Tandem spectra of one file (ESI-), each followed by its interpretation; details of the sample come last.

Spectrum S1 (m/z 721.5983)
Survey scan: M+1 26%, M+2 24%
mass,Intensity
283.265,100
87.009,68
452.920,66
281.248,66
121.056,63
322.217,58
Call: Best ion formula, uncertain: C44H81O7-. Elutes at 1127 s. Energy setting: 30.
Fragment ions: 87.009 C3H3O3-; 281.248 C18H33O2-; 283.265 C18H35O2-

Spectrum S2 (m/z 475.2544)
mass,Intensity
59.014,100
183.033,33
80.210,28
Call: Ion formula C23H39O10-; adduct and structure open. Another ion of the same compound would help confirm this. Confidence 0.94. The spectrum may be mixed. Elutes at 1127 s. Energy setting: 30.
Fragment ions: 59.014 C2H3O2-

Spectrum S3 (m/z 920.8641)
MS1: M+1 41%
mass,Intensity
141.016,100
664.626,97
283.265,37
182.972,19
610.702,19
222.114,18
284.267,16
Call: Best ion formula, uncertain: C58H114NO6-. This scan alone may not settle the call. Elutes at 1127 s. Energy setting: 30.

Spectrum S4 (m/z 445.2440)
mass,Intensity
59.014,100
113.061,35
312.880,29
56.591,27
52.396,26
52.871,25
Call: Best ion formula, uncertain: C22H37O9-. This scan alone may not settle the call. Confidence 0.74. The spectrum may be mixed. Elutes at 1127 s. Energy setting: 30.
Fragment ions: 59.014 C2H3O2-; 113.061 C6H9O2-

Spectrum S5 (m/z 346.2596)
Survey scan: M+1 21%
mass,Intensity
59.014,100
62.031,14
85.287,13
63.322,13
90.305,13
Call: Best ion formula, uncertain: C18H36NO5-. This scan alone may not settle the call. Confidence 0.89. Elutes at 1129 s. Energy setting: 30.
Fragment ions: 59.014 C2H3O2-

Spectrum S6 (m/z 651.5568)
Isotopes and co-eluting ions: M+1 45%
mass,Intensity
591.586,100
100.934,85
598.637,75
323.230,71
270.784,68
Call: Likely inorganic or metal-containing ion. Confidence 0.65. Elutes at 1128 s. Energy setting: 30.

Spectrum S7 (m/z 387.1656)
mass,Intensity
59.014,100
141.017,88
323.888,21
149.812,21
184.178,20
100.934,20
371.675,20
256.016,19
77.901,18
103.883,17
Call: Best ion formula, uncertain: C18H27O9-. This scan alone may not settle the call. Much of the strong signal is not assigned to this ion. The spectrum may be mixed. Elutes at 1129 s. Energy setting: 30.

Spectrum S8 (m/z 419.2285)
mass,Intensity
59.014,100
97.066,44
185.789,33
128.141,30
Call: Best ion formula, uncertain: C20H35O9-. This scan alone may not settle the call. Confidence 0.79. The spectrum may be mixed. Elutes at 1129 s. Energy setting: 30.
Fragment ions: 59.014 C2H3O2-; 97.066 C6H9O-

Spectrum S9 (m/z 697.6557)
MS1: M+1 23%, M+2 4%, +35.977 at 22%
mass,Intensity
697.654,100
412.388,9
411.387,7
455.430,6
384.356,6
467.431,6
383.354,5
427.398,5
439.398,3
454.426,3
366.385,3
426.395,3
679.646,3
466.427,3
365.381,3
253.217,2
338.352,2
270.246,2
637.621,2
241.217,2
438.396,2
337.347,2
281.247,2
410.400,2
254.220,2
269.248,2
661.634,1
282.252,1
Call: Losses from the precursor: H2O to 679.646, 2 H2O to 661.634. Elutes at 1128 s. Energy setting: 30.

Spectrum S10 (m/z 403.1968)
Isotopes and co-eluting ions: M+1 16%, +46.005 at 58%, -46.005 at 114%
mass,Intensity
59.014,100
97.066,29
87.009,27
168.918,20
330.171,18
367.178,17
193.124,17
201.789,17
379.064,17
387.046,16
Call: Best ion formula, uncertain: C19H31O9-. Confidence 0.60. Elutes at 1127 s. Energy setting: 30.
Fragment ions: 59.014 C2H3O2-; 87.009 C3H3O3-; 97.066 C6H9O-; 193.124 C12H17O2-

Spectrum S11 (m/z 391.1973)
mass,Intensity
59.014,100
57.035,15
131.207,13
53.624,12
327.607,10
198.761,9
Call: Ion formula C18H31O9-; adduct and structure open. This scan alone may not settle the call. Confidence 0.90. The spectrum may be mixed. Elutes at 1129 s. Energy setting: 30.
Fragment ions: 57.035 C3H5O-; 59.014 C2H3O2-

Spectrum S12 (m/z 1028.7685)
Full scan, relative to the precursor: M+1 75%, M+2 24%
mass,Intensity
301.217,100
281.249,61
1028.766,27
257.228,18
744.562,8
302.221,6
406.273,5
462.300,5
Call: Ion C61H107NO9P-, likely [M-H]- of C61H108NO9P; structure open. Likely class: Glycerophospholipids. Confidence 0.95. Elutes at 1128 s. Energy setting: 30.
Fragment ions: 257.228 C19H29-; 281.249 C18H33O2-; 301.217 C20H29O2-; 406.273 C20H41NO5P-; 1028.766 C61H107NO9P- precursor
Chance of each structure for C61H108NO9P [M-H]-: CCC=CCC=CCC=CCC=CCC=CCCCC(=O)OC(COC(=O)CCCCC=CCCCCCCCCCCC)COP(=O)(O)OCCNC(=O)CCCCCCCCCCCCCCCCC 0.30; CCC=CCC=CCC=CCC=CCC=CCCCC(=O)OCC(COP(=O)(O)OCCNC(=O)CCCCCCCCCCCCCCCCC)OC(=O)CCCCCCCC=CCCCCCCCC 0.09; other 0.61

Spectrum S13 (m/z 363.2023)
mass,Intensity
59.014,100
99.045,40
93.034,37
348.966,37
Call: Best ion formula, uncertain: C17H31O8-. Confidence 0.74. The spectrum may be mixed. Elutes at 1129 s. Energy setting: 30.
Fragment ions: 59.014 C2H3O2-; 93.034 C6H5O-; 99.045 C5H7O2-

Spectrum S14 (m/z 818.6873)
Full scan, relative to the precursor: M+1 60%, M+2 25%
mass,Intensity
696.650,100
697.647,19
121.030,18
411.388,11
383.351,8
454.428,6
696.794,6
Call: Best ion formula, uncertain: C50H92NO7-. Confidence 0.64. Elutes at 1128 s. Energy setting: 30.
Fragment ions: 121.030 C7H5O2-; 411.388 C29H49N-•; 454.428 C28H56NO3-; 696.650 C43H86NO5-

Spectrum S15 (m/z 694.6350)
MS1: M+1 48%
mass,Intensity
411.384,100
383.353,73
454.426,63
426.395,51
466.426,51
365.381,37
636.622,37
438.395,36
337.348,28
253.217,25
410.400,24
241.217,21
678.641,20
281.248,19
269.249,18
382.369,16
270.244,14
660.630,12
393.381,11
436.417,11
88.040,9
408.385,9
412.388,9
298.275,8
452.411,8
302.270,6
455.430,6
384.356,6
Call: Probably Cer 43:1;O4, C43H85NO5, as [M-H]-. Confidence 0.87. Elutes at 1128 s. Energy setting: 30.
Fragment ions: 88.040 C3H6NO2-; 241.217 C15H29O2-; 253.217 C16H29O2-; 269.249 C17H33O2-; 270.244 C16H32NO2-; 281.248 C18H33O2-; 298.275 C18H36NO2-; 302.270 C17H36NO3-; 337.348 C23H45O-; 382.369 C24H48NO2-; 383.353 C24H47O3-; 408.385 C26H50NO2-; 410.400 C26H52NO2-; 411.384 C26H51O3-; 426.395 C26H52NO3-; 436.417 C28H54NO2-; 438.395 C27H52NO3-; 452.411 C28H54NO3-; 454.426 C28H56NO3-; 466.426 C29H56NO3-

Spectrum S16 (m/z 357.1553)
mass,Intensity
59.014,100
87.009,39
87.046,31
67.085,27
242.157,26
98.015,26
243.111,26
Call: Best ion formula, uncertain: C17H25O8-. This scan alone may not settle the call. Confidence 0.88. The spectrum may be mixed. Elutes at 1129 s. Energy setting: 30.
Fragment ions: 59.014 C2H3O2-; 87.009 C3H3O3-; 87.046 C4H7O2-

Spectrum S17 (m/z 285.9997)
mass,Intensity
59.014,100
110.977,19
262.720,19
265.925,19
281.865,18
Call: Likely inorganic or metal-containing ion. Confidence 0.65. The spectrum may be mixed. Elutes at 1129 s. Energy setting: 30.

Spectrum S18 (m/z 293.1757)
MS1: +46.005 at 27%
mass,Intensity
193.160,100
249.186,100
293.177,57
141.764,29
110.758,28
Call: Ion C17H25O4-, likely [M-H]- of C17H26O4; structure open. This scan alone may not settle the call. Confidence 0.83. Elutes at 1127 s. Energy setting: 30.
Fragment ions: 193.160 C13H21O-; 249.186 C16H25O2-; 293.177 C17H25O4- precursor
Chance of each structure for C17H26O4 [M-H]-: CC(C(=O)O)C(=O)OC1(C(C)C)C2CC3CC(C2)CC1C3 0.07; CC(C(=O)O)C(=O)OC1(C(C)C)CC2CC1C1CCCC21 0.04; other 0.89

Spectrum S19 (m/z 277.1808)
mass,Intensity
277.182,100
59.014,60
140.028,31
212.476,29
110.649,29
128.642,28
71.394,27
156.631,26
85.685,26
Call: Best ion formula, uncertain: C17H25O3-. This scan alone may not settle the call. Elutes at 1127 s. Energy setting: 30.

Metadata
Sample origin: Caenorhabditis elegans
Instrument: Thermo Orbitrap ID-X Tribrid
Method: negative mode lipidomics, C18
Genotype: wild type
Time: day 1 adult
Material: whole worms (day 1 adults)
Medium: NGM plates with OP50, 51 mM NaCl
This injection: sample source: C.Elegans tissue
Data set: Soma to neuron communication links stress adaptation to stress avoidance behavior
